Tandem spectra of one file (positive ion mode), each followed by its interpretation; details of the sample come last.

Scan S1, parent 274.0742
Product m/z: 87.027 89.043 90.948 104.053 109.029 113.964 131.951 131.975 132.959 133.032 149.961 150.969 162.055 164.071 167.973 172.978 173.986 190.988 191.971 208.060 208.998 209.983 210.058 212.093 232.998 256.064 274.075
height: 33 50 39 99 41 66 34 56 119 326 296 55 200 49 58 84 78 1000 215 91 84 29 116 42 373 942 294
assignment: - [C4H9S+] - [C4H10NS+] [C6H5O2+] [C3NO2S+] - [C3H2NO3S+] [C3HO4S+] [C5H9O2S+] - [C3H3O5S+] [C9H8NO2+] [C9H10NO2+] - - [C5H4NO4S+] - - [C10H10NO4+ (loss of CH6OS)] - - [C10H12NO2S+ (loss of CH2O2 + H2O)] [C10H14NO4+ (loss of CH2OS)] - [C11H14NO4S+ (loss of H2O)] [precursor]
Annotation: Ion C11H16NO5S+, likely [M+H]+ of C11H15NO5S; structure open. Retention 128 s.
Structure candidates for C11H15NO5S [M+H]+, most likely first: 14% CSCCC(NC(=O)c1ccc(CO)o1)C(=O)O (in silico); 86% other

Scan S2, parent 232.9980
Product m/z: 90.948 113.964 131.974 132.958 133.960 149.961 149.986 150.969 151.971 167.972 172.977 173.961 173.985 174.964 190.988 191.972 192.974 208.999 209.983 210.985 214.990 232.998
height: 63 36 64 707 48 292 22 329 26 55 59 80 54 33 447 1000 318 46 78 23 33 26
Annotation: Likely inorganic or metal-containing ion. Retention 156 s.

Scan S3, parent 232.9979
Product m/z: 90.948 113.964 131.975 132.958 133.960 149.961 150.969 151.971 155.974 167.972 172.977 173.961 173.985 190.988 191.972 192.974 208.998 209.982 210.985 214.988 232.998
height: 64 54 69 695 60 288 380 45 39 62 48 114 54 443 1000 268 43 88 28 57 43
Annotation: Likely inorganic or metal-containing ion. Retention 126 s.

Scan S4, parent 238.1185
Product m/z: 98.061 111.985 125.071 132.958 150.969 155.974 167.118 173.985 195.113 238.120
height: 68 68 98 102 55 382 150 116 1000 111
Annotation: Precursor loses HNCO to 195.113. Fragments with one fitting formula: 167.118 C9H15N2O+, 125.071 C6H9N2O+, 98.061 C5H8NO+. Retention 124 s.

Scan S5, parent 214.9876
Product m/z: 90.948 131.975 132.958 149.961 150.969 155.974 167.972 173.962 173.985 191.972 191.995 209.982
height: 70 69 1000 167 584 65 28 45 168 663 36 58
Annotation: Likely inorganic or metal-containing ion. Retention 153 s.

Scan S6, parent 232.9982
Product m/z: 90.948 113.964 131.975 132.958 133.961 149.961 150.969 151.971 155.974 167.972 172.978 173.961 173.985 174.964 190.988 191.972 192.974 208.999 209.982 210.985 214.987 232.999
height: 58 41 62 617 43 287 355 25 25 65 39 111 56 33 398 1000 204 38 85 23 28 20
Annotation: Likely inorganic or metal-containing ion. Retention 95 s.

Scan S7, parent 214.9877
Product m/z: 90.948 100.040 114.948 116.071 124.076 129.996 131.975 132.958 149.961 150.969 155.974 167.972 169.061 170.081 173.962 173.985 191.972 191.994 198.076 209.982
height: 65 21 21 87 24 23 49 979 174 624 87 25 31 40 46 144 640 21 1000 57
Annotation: Likely inorganic or metal-containing ion. Retention 108 s.

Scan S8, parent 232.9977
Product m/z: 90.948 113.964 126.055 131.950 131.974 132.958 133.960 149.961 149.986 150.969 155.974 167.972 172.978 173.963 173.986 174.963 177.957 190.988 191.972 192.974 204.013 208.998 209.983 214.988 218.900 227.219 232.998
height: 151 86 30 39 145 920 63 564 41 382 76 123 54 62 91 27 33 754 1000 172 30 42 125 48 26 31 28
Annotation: Likely inorganic or metal-containing ion. Retention 75 s.

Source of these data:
Organism: Mus musculus
Acquired on: Q Exactive
Run details: material: feces; health: healthy; extract: methanol-water (4:1); method: C18 reverse phase, positive ESI, Q Exactive
Dataset: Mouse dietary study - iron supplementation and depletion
